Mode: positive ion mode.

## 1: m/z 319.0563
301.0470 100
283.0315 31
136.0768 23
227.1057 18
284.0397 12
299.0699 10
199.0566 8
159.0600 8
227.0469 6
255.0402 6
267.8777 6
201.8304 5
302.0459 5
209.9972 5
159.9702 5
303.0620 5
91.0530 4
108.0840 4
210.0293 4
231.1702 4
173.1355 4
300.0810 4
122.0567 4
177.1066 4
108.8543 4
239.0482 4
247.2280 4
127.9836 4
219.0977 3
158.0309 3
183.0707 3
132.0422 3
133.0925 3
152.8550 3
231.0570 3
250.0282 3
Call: Best ion formula, uncertain: C14H11N2O7+. Another ion of the same compound would help confirm this. Confidence 0.71. Observed at 120 s.
Fragment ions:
- 301.0470: C14H9N2O6+ (loss of H2O)
- 255.0402: C13H7N2O4+ (loss of CH2O2 + H2O)

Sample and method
Sample origin: Homo sapiens
Acquired on: maXis
Material: feces (swab extract)
Method: RP C18 LC-MS/MS positive, maXis qTOF
Extract: 90% ethanol
Title: AMG 500 antibiotics 09222016
Accession: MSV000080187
